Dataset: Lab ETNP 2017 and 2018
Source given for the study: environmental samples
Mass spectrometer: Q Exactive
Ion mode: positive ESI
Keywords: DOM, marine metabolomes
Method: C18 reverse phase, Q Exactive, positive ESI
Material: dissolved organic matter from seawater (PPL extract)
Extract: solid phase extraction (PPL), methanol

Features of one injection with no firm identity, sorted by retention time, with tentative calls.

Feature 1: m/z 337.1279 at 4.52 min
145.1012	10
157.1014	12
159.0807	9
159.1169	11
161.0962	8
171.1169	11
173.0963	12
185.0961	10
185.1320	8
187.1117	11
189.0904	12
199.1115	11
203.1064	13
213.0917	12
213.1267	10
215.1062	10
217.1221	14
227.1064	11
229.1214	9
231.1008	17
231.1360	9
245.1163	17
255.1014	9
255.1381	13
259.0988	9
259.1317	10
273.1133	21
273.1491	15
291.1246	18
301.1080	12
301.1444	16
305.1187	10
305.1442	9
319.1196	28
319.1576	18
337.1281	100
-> The ion is C17H21O7+.
Peak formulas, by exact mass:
  157.1014 C12H13+
  159.0807 C11H11O+
  159.1169 C12H15+
  161.0962 C11H13O+
  171.1169 C13H15+
  173.0963 C12H13O+
  185.0961 C13H13O+
  185.1320 C14H17+
  187.1117 C13H15O+
  189.0904 C12H13O2+
  199.1115 C14H15O+
  203.1064 C13H15O2+
  213.0917 C14H13O2+
  213.1267 C15H17O+
  215.1062 C14H15O2+
  217.1221 C14H17O2+
  227.1064 C15H15O2+
  231.1008 C14H15O3+
  255.1014 C16H15O3+ (CH6O4 lost)
  273.1133 C16H17O4+ (CH2O2 + H2O lost)
  301.1080 C17H17O5+ (2 H2O lost)
  337.1281 C17H21O7+ precursor

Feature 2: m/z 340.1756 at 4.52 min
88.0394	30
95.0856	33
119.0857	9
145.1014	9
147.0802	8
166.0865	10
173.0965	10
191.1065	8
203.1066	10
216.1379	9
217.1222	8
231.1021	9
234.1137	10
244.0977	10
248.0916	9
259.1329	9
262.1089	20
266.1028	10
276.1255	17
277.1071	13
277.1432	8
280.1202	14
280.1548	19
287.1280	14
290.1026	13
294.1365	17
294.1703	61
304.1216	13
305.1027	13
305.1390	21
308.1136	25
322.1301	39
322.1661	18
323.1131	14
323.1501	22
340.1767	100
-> C17H26NO6+; most likely C17H25NO6 as [M+H]+. No structure assigned.
Peak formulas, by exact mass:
  88.0394 C3H6NO2+
  95.0856 C7H11+
  119.0857 C9H11+
  147.0802 C10H11O+
  166.0865 C9H12NO2+
  173.0965 C12H13O+
  191.1065 C12H15O2+
  203.1066 C13H15O2+
  216.1379 C14H18NO+
  217.1222 C14H17O2+
  231.1021 C14H15O3+
  244.0977 C14H14NO3+ (C3H12O3 lost)
  259.1329 C16H19O3+ (CH7NO3 lost)
  266.1028 C13H16NO5+ (C4H10O lost)
  277.1071 C15H17O5+ (C2H9NO lost)
  277.1432 C16H21O4+ (CH5NO2 lost)
  280.1548 C15H22NO4+ (C2H4O2 lost)
  287.1280 C17H19O4+ (2 H2O + NH3 lost)
  294.1703 C16H24NO4+ (CH2O2 lost)
  305.1390 C17H21O5+ (H2O + NH3 lost)
  322.1661 C17H24NO5+ (H2O lost)
  323.1501 C17H23O6+ (NH3 lost)
  340.1767 C17H26NO6+ precursor

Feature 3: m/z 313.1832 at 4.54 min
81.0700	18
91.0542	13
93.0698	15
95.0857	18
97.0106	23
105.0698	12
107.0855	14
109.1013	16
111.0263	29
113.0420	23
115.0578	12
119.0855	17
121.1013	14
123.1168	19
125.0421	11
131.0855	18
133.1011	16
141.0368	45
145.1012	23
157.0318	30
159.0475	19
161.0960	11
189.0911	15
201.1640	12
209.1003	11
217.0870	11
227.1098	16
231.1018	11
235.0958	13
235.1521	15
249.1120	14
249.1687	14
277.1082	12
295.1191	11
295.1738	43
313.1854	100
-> Neutral losses: H2O to 295.1738. By mass alone: 133.1011 C10H13+, 123.1168 C9H15+, 121.1013 C9H13+, 119.0855 C9H11+, 109.1013 C8H13+, 107.0855 C8H11+, 105.0698 C8H9+, 95.0857 C7H11+, 93.0698 C7H9+, 91.0542 C7H7+, 81.0700 C6H9+. Often a marker: 91.0542 (benzyl or tropylium); isomers are possible.

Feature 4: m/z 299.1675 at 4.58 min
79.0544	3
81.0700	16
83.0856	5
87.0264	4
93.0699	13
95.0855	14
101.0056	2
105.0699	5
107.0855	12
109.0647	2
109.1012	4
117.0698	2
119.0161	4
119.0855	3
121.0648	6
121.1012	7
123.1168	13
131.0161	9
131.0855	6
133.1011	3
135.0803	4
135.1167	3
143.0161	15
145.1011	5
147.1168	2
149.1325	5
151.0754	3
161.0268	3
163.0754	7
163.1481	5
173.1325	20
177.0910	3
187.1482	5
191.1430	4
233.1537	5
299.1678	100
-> Best ion formula, uncertain: C16H27O3S+.
Peak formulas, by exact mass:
  79.0544 C6H7+
  81.0700 C6H9+
  83.0856 C6H11+
  87.0264 C4H7S+
  93.0699 C7H9+
  95.0855 C7H11+
  101.0056 C4H5OS+
  105.0699 C8H9+
  107.0855 C8H11+
  109.0647 C7H9O+
  109.1012 C8H13+
  117.0698 C9H9+
  119.0161 C4H7O2S+
  119.0855 C9H11+
  121.0648 C8H9O+
  121.1012 C9H13+
  123.1168 C9H15+
  131.0161 C5H7O2S+
  131.0855 C10H11+
  133.1011 C10H13+
  135.0803 C9H11O+
  135.1167 C10H15+
  143.0161 C6H7O2S+
  147.1168 C11H15+
  149.1325 C11H17+
  151.0754 C9H11O2+
  161.0268 C6H9O3S+
  163.0754 C10H11O2+
  163.1481 C12H19+
  173.1325 C13H17+
  177.0910 C11H13O2+
  187.1482 C14H19+
  191.1430 C13H19O+
  233.1537 C15H21O2+ (CH6OS lost)
  299.1678 C16H27O3S+ precursor

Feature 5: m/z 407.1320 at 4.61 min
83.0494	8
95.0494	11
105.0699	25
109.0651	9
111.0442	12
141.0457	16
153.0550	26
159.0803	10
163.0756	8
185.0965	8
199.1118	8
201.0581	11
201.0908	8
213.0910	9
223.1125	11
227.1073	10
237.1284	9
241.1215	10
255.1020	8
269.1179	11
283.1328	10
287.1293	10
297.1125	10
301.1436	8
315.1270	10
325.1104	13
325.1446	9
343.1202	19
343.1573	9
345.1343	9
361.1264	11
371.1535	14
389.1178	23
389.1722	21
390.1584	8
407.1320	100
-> Best ion formula, uncertain: C20H23O9+. This scan alone may not settle the call.
Peak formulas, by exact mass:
  83.0494 C5H7O+
  95.0494 C6H7O+
  105.0699 C8H9+
  109.0651 C7H9O+
  111.0442 C6H7O2+
  153.0550 C8H9O3+
  159.0803 C11H11O+
  163.0756 C10H11O2+
  185.0965 C13H13O+
  199.1118 C14H15O+
  201.0908 C13H13O2+
  213.0910 C14H13O2+
  223.1125 C16H15O+
  227.1073 C15H15O2+
  237.1284 C17H17O+
  241.1215 C16H17O2+
  255.1020 C16H15O3+
  269.1179 C17H17O3+
  283.1328 C18H19O3+
  297.1125 C18H17O4+
  301.1436 C18H21O4+
  345.1343 C19H21O6+ (CH2O3 lost)
  407.1320 C20H23O9+ precursor

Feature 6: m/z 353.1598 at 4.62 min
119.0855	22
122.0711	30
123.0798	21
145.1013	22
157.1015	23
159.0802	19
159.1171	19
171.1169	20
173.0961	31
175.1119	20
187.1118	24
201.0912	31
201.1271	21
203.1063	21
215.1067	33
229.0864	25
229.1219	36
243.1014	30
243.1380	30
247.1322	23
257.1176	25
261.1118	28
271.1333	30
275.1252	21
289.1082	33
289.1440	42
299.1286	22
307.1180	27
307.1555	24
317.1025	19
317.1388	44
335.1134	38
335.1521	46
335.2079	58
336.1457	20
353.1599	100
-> C18H25O7+; most likely C18H24O7 as [M+H]+. No structure assigned.
Peak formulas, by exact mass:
  119.0855 C9H11+
  123.0798 C8H11O+
  157.1015 C12H13+
  159.0802 C11H11O+
  159.1171 C12H15+
  171.1169 C13H15+
  173.0961 C12H13O+
  175.1119 C12H15O+
  187.1118 C13H15O+
  201.0912 C13H13O2+
  201.1271 C14H17O+
  203.1063 C13H15O2+
  215.1067 C14H15O2+
  229.1219 C15H17O2+
  243.1014 C15H15O3+
  243.1380 C16H19O2+
  247.1322 C15H19O3+
  257.1176 C16H17O3+ (C2H8O4 lost)
  261.1118 C15H17O4+ (C3H8O3 lost)
  271.1333 C17H19O3+ (CH6O4 lost)
  289.1082 C16H17O5+ (C2H8O2 lost)
  289.1440 C17H21O4+ (CH2O2 + H2O lost)
  299.1286 C18H19O4+ (3 H2O lost)
  307.1180 C16H19O6+ (C2H6O lost)
  317.1388 C18H21O5+ (2 H2O lost)
  353.1599 C18H25O7+ precursor

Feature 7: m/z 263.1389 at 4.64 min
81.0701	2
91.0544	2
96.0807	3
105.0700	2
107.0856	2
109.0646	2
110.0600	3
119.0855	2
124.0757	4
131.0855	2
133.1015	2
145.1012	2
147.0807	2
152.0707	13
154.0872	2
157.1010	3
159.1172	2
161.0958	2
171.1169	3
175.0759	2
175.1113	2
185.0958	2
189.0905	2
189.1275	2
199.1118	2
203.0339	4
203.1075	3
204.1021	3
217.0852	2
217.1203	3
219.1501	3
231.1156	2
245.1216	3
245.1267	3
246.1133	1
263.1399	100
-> The ion is C14H19N2O3+. This scan alone may not settle the call.
Peak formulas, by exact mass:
  81.0701 C6H9+
  91.0544 C7H7+
  96.0807 C6H10N+
  105.0700 C8H9+
  107.0856 C8H11+
  109.0646 C7H9O+
  110.0600 C6H8NO+
  119.0855 C9H11+
  124.0757 C7H10NO+
  131.0855 C10H11+
  133.1015 C10H13+
  147.0807 C10H11O+
  152.0707 C8H10NO2+
  154.0872 C8H12NO2+
  157.1010 C12H13+
  159.1172 C12H15+
  161.0958 C11H13O+
  171.1169 C13H15+ (CH4N2O3 lost)
  175.0759 C11H11O2+ (C3H8N2O lost)
  175.1113 C12H15O+ (C2H4N2O2 lost)
  185.0958 C13H13O+ (CH6N2O2 lost)
  189.0905 C12H13O2+ (C2H6N2O lost)
  189.1275 C13H17O+ (CH2N2O2 lost)
  203.1075 C13H15O2+ (CH4N2O lost)
  204.1021 C12H14NO2+ (C2H5NO lost)
  217.0852 C13H13O3+ (CH6N2 lost)
  219.1501 C13H19N2O+ (CO2 lost)
  246.1133 C14H16NO3+ (NH3 lost)
  263.1399 C14H19N2O3+ precursor

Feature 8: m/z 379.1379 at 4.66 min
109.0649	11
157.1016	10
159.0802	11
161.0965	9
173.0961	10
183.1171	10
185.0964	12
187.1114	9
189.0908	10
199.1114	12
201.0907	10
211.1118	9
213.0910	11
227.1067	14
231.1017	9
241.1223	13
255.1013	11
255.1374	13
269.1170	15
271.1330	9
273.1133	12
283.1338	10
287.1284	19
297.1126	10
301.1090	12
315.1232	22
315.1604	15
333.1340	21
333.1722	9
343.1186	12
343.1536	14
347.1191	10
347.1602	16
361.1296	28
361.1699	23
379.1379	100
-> The ion is C19H23O8+.
Peak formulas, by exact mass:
  109.0649 C7H9O+
  157.1016 C12H13+
  159.0802 C11H11O+
  161.0965 C11H13O+
  173.0961 C12H13O+
  183.1171 C14H15+
  185.0964 C13H13O+
  187.1114 C13H15O+
  189.0908 C12H13O2+
  199.1114 C14H15O+
  201.0907 C13H13O2+
  211.1118 C15H15O+
  213.0910 C14H13O2+
  227.1067 C15H15O2+
  231.1017 C14H15O3+
  241.1223 C16H17O2+
  255.1013 C16H15O3+
  255.1374 C17H19O2+
  269.1170 C17H17O3+
  271.1330 C17H19O3+
  273.1133 C16H17O4+
  283.1338 C18H19O3+ (CH4O5 lost)
  287.1284 C17H19O4+ (C2H4O4 lost)
  297.1126 C18H17O4+ (CH6O4 lost)
  315.1232 C18H19O5+ (CH2O2 + H2O lost)
  333.1340 C18H21O6+ (CH2O2 lost)
  343.1186 C19H19O6+ (2 H2O lost)
  379.1379 C19H23O8+ precursor

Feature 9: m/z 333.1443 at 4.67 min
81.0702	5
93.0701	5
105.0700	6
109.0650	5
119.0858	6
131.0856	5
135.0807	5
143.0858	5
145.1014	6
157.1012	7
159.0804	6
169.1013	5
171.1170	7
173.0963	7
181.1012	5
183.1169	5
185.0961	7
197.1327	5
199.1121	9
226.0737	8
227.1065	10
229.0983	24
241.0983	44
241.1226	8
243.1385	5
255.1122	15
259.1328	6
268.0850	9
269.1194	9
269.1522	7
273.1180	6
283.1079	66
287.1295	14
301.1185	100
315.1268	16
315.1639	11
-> Neutral losses: CH4O to 301.1185. By mass alone: 171.1170 C13H15+, 169.1013 C13H13+, 157.1012 C12H13+, 143.0858 C11H11+, 131.0856 C10H11+, 119.0858 C9H11+, 109.0650 C7H9O+, 105.0700 C8H9+.

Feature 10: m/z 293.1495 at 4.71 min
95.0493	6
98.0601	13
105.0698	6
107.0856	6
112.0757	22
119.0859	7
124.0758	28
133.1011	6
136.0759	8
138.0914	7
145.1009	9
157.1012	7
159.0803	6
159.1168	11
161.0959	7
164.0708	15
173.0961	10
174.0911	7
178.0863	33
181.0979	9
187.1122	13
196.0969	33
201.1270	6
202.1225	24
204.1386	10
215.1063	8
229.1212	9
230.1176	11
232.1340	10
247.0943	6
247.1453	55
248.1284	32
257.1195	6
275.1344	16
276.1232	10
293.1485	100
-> C15H21N2O4+; most likely C15H20N2O4 as [M+H]+. No structure assigned.
Peak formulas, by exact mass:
  95.0493 C6H7O+
  98.0601 C5H8NO+
  105.0698 C8H9+
  107.0856 C8H11+
  112.0757 C6H10NO+
  119.0859 C9H11+
  124.0758 C7H10NO+
  133.1011 C10H13+
  136.0759 C8H10NO+
  138.0914 C8H12NO+
  157.1012 C12H13+
  159.0803 C11H11O+
  159.1168 C12H15+
  161.0959 C11H13O+
  164.0708 C9H10NO2+
  173.0961 C12H13O+
  174.0911 C11H12NO+
  178.0863 C10H12NO2+
  181.0979 C9H13N2O2+
  187.1122 C13H15O+
  196.0969 C10H14NO3+ (C5H7NO lost)
  201.1270 C14H17O+ (CH4N2O3 lost)
  202.1225 C13H16NO+ (C2H5NO3 lost)
  204.1386 C13H18NO+ (C2H3NO3 lost)
  215.1063 C14H15O2+ (CH6N2O2 lost)
  230.1176 C14H16NO2+ (CH5NO2 lost)
  232.1340 C14H18NO2+ (CH3NO2 lost)
  248.1284 C14H18NO3+ (CH3NO lost)
  276.1232 C15H18NO4+ (NH3 lost)
  293.1485 C15H21N2O4+ precursor

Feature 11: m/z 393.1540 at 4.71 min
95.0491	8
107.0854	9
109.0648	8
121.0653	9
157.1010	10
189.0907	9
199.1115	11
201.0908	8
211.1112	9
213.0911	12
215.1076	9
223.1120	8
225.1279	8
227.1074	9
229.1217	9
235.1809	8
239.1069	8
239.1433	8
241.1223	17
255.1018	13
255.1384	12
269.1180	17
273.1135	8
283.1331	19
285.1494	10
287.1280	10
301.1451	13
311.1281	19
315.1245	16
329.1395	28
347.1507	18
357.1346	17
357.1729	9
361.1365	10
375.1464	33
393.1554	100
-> The ion is C20H25O8+.
Peak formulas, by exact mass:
  95.0491 C6H7O+
  107.0854 C8H11+
  109.0648 C7H9O+
  121.0653 C8H9O+
  157.1010 C12H13+
  189.0907 C12H13O2+
  199.1115 C14H15O+
  201.0908 C13H13O2+
  211.1112 C15H15O+
  213.0911 C14H13O2+
  215.1076 C14H15O2+
  223.1120 C16H15O+
  225.1279 C16H17O+
  227.1074 C15H15O2+
  229.1217 C15H17O2+
  239.1069 C16H15O2+
  239.1433 C17H19O+
  241.1223 C16H17O2+
  255.1018 C16H15O3+
  255.1384 C17H19O2+
  269.1180 C17H17O3+
  283.1331 C18H19O3+
  285.1494 C18H21O3+
  287.1280 C17H19O4+
  311.1281 C19H19O4+ (CH6O4 lost)
  329.1395 C19H21O5+ (CH2O2 + H2O lost)
  393.1554 C20H25O8+ precursor

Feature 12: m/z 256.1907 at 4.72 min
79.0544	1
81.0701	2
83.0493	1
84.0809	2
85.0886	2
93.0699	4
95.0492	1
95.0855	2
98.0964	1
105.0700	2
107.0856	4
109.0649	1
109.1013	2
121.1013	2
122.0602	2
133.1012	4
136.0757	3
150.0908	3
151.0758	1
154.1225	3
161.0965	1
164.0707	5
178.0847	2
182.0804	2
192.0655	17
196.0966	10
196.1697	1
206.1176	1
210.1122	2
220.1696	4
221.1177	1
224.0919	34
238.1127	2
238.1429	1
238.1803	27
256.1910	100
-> The ion is C14H26NO3+. This scan alone may not settle the call.

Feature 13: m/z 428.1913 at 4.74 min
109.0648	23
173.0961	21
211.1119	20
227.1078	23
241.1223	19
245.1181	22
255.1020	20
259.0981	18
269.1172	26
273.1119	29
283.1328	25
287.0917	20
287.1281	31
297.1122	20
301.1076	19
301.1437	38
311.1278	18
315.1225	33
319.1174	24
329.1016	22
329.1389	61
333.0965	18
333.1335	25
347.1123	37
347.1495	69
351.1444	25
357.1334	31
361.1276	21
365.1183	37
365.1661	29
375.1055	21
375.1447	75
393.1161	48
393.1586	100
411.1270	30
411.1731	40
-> C20H30NO9+; most likely C20H26O9 as [M+NH4]+. No structure assigned.
Peak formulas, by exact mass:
  109.0648 C7H9O+
  173.0961 C12H13O+
  211.1119 C15H15O+
  245.1181 C15H17O3+
  269.1172 C17H17O3+
  283.1328 C18H19O3+
  287.1281 C17H19O4+
  297.1122 C18H17O4+
  301.1076 C17H17O5+
  301.1437 C18H21O4+
  311.1278 C19H19O4+
  315.1225 C18H19O5+
  319.1174 C17H19O6+
  329.1016 C18H17O6+ (C2H13NO3 lost)
  329.1389 C19H21O5+ (CH9NO4 lost)
  333.0965 C17H17O7+ (C3H13NO2 lost)
  333.1335 C18H21O6+ (C2H9NO3 lost)
  347.1123 C18H19O7+ (C2H11NO2 lost)
  347.1495 C19H23O6+ (CH7NO3 lost)
  351.1444 C18H23O7+ (C2H7NO2 lost)
  357.1334 C20H21O6+ (H9NO3 lost)
  361.1276 C19H21O7+ (CH9NO2 lost)
  375.1447 C20H23O7+ (2 H2O + NH3 lost)

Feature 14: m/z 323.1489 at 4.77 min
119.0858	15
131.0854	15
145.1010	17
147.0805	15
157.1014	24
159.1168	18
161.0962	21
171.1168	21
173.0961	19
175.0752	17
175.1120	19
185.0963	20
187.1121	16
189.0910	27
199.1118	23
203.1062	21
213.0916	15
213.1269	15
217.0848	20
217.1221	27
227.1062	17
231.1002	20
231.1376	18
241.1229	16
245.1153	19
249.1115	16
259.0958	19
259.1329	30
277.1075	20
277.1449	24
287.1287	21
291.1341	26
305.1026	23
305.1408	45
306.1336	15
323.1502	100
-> C17H23O6+; most likely C17H22O6 as [M+H]+. No structure assigned.
Peak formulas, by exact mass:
  119.0858 C9H11+
  131.0854 C10H11+
  147.0805 C10H11O+
  157.1014 C12H13+
  159.1168 C12H15+
  161.0962 C11H13O+
  171.1168 C13H15+
  173.0961 C12H13O+
  175.0752 C11H11O2+
  175.1120 C12H15O+
  185.0963 C13H13O+
  187.1121 C13H15O+
  189.0910 C12H13O2+
  199.1118 C14H15O+
  203.1062 C13H15O2+
  213.0916 C14H13O2+
  213.1269 C15H17O+
  217.1221 C14H17O2+
  227.1062 C15H15O2+ (C2H8O4 lost)
  231.1376 C15H19O2+ (C2H4O4 lost)
  241.1229 C16H17O2+ (CH6O4 lost)
  249.1115 C14H17O4+ (C3H6O2 lost)
  259.0958 C15H15O4+ (C2H8O2 lost)
  259.1329 C16H19O3+ (CH2O2 + H2O lost)
  277.1075 C15H17O5+ (C2H6O lost)
  287.1287 C17H19O4+ (2 H2O lost)
  323.1502 C17H23O6+ precursor

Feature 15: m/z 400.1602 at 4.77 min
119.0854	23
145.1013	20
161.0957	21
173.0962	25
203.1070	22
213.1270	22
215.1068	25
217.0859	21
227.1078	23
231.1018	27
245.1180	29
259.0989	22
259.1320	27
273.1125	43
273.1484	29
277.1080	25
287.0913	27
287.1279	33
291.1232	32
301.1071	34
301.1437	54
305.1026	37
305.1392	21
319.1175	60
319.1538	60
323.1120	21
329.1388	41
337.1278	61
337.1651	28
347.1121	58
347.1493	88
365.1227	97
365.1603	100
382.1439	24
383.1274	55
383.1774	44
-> C18H26NO9+; most likely C18H22O9 as [M+NH4]+. No structure assigned.
Peak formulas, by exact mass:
  119.0854 C9H11+
  161.0957 C11H13O+
  173.0962 C12H13O+
  203.1070 C13H15O2+
  213.1270 C15H17O+
  215.1068 C14H15O2+
  217.0859 C13H13O3+
  231.1018 C14H15O3+
  245.1180 C15H17O3+
  273.1125 C16H17O4+
  273.1484 C17H21O3+
  277.1080 C15H17O5+
  287.0913 C16H15O5+
  287.1279 C17H19O4+
  291.1232 C16H19O5+
  301.1071 C17H17O5+ (CH9NO4 lost)
  305.1026 C16H17O6+ (C2H9NO3 lost)
  305.1392 C17H21O5+ (CH5NO4 lost)
  319.1175 C17H19O6+ (CH7NO3 lost)
  323.1120 C16H19O7+ (C2H7NO2 lost)
  337.1278 C17H21O7+ (CH5NO2 lost)
  347.1121 C18H19O7+ (2 H2O + NH3 lost)
  365.1227 C18H21O8+ (H2O + NH3 lost)

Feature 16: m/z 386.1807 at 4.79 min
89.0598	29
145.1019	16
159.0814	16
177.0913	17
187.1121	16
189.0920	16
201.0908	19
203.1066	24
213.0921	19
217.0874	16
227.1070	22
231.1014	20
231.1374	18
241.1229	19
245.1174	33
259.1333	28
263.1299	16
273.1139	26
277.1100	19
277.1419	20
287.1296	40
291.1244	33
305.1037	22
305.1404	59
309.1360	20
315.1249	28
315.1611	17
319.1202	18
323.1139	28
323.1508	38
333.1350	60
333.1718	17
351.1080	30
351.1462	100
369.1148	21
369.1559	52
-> The ion is C18H28NO8+. This scan alone may not settle the call.
